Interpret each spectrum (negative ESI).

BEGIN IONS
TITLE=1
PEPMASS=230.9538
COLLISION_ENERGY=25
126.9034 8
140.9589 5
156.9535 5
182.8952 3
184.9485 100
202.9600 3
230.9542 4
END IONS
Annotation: Likely inorganic or metal-containing ion. Confidence 0.80. RT = 1320 s

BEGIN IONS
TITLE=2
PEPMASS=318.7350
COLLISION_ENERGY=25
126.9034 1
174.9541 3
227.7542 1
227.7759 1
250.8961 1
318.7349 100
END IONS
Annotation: Likely inorganic or metal-containing ion. Confidence 0.80. RT = 1320 s

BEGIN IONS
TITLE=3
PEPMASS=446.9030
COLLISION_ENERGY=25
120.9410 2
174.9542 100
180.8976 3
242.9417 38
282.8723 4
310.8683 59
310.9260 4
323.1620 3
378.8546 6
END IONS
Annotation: Likely inorganic or metal-containing ion. Confidence 0.80. RT = 1320 s

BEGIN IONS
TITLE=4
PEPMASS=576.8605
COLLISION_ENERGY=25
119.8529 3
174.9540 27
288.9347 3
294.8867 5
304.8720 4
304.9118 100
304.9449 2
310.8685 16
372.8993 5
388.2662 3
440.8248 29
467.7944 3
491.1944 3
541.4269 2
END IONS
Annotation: Likely inorganic or metal-containing ion. Confidence 0.80. RT = 1320 s

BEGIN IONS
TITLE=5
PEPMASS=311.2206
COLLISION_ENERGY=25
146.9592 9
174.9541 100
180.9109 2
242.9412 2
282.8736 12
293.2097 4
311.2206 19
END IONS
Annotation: Ion formula probably C18H31O4-. This spectrum alone may not be enough to confirm it. Much of the strong signal is not assigned to this ion. The spectrum may be mixed. RT = 1321 s

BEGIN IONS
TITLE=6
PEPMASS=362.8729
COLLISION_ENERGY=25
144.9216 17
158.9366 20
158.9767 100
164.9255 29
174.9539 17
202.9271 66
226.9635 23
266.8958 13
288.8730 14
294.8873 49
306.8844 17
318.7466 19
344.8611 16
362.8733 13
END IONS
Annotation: Likely inorganic or metal-containing ion. Confidence 0.80. RT = 1321 s

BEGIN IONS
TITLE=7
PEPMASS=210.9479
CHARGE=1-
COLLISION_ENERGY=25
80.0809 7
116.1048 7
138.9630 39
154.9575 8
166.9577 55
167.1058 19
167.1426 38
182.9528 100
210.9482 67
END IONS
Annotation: Likely inorganic or metal-containing ion. Confidence 0.80. RT = 1321 s

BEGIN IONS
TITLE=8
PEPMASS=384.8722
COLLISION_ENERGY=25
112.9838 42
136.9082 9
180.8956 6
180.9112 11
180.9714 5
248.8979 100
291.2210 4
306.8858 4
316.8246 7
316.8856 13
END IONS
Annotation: Likely inorganic or metal-containing ion. Confidence 0.80. The spectrum may be mixed. RT = 1321 s

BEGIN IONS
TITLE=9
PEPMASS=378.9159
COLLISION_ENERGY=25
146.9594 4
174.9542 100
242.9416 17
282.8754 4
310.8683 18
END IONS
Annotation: Likely inorganic or metal-containing ion. Confidence 0.80. RT = 1321 s

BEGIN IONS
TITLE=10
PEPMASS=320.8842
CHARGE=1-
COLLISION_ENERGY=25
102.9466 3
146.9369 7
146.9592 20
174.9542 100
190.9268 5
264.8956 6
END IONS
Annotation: Likely inorganic or metal-containing ion. Confidence 0.80. RT = 1322 s

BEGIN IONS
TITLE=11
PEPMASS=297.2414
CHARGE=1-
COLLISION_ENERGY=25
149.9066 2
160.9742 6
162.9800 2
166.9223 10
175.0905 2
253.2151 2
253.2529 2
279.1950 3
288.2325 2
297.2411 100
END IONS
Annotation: Ion formula probably C18H33O3-. A better scan would help confirm this. RT = 1322 s

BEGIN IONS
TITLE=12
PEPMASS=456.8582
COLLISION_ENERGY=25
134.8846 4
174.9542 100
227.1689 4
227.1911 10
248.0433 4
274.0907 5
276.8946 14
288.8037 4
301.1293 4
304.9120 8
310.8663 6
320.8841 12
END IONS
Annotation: Likely inorganic or metal-containing ion. Confidence 0.80. RT = 1322 s

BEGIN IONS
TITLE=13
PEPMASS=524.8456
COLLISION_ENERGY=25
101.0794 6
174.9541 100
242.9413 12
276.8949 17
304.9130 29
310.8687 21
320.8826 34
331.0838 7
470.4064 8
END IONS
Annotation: Likely inorganic or metal-containing ion. Confidence 0.80. RT = 1322 s

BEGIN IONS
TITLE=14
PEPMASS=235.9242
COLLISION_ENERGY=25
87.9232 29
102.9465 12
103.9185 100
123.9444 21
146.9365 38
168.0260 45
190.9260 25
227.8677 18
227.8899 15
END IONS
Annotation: Likely inorganic or metal-containing ion. Confidence 0.80. RT = 1322 s

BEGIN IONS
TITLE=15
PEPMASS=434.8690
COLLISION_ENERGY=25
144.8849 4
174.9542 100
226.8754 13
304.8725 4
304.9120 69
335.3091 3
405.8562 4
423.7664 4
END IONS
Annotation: Likely inorganic or metal-containing ion. A better scan would help confirm this. Confidence 0.78. RT = 1322 s

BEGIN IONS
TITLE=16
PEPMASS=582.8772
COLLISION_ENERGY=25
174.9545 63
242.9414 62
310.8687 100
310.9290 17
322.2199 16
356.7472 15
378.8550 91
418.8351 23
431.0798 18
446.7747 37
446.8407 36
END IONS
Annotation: Likely inorganic or metal-containing ion. Confidence 0.80. RT = 1322 s

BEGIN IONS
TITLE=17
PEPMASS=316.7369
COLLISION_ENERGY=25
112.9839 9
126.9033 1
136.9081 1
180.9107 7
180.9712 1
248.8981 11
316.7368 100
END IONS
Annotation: Likely inorganic or metal-containing ion. Confidence 0.80. RT = 1323 s

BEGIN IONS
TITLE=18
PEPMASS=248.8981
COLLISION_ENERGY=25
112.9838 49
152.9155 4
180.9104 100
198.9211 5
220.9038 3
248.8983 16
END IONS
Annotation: Likely inorganic or metal-containing ion. Confidence 0.80. The spectrum may be mixed. RT = 1323 s

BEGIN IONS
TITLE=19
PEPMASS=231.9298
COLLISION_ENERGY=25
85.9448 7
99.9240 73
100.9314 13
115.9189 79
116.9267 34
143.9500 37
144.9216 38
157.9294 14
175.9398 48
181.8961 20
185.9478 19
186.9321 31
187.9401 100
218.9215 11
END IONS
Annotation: Likely inorganic or metal-containing ion. Confidence 0.80. RT = 1323 s

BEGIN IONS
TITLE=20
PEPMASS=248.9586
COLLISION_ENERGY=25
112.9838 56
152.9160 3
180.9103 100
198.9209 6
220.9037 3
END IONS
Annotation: Likely inorganic or metal-containing ion. Confidence 0.80. The spectrum may be mixed. RT = 1323 s

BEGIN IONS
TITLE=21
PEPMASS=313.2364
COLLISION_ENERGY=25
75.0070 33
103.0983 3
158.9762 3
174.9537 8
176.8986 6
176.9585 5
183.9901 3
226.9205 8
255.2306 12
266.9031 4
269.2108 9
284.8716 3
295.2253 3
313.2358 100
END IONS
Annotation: Ion C18H33O4-, likely [M-H]- of C18H34O4; structure open. RT = 1323 s

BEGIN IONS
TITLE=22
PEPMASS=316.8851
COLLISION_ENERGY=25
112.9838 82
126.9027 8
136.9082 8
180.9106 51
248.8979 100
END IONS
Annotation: Likely inorganic or metal-containing ion. Confidence 0.80. The spectrum may be mixed. RT = 1324 s

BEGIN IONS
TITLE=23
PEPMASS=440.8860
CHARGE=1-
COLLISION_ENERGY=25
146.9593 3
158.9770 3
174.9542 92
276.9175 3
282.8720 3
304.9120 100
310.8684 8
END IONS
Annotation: Likely inorganic or metal-containing ion. A better scan would help confirm this. Confidence 0.78. RT = 1324 s

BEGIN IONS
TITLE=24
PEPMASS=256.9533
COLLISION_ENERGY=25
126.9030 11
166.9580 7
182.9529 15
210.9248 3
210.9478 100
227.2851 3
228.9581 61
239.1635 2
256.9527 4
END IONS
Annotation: Likely inorganic or metal-containing ion. Confidence 0.80. RT = 1324 s

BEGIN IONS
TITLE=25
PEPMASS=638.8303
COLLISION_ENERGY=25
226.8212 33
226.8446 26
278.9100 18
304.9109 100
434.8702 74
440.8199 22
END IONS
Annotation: Likely inorganic or metal-containing ion. A better scan would help confirm this. Confidence 0.78. RT = 1325 s

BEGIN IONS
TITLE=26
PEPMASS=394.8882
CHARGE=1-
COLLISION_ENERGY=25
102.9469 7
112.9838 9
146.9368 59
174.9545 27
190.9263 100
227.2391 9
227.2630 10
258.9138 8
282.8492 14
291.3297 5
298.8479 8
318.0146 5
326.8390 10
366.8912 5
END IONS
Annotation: Likely inorganic or metal-containing ion. Confidence 0.80. RT = 1326 s

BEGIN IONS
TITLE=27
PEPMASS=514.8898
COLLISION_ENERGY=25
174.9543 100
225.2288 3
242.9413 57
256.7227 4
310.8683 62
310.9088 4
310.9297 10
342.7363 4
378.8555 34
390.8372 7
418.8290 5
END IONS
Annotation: Likely inorganic or metal-containing ion. Confidence 0.80. RT = 1326 s

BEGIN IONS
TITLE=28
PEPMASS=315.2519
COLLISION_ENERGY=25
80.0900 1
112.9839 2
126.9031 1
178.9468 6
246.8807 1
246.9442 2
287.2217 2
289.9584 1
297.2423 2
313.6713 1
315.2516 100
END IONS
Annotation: Ion formula probably C18H35O4-. A better scan would help confirm this. RT = 1326 s

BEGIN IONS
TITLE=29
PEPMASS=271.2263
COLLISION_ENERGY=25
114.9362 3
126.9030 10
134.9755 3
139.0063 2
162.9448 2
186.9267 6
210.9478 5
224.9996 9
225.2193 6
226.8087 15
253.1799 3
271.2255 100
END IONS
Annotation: Ion formula probably C16H31O3-. RT = 1326 s

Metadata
MS platform: Thermo Q Exactive Plus Orbitrap
Study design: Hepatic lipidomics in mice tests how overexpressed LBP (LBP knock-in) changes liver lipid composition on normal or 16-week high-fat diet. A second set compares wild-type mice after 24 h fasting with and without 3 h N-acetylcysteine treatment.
Method: negative mode, reversed phase C18
Run type: pooled QC
Run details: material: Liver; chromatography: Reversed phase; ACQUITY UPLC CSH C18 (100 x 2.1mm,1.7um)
Data set: Lipidomics study on the effect of LBP protein on hepatic lipid composition in mice
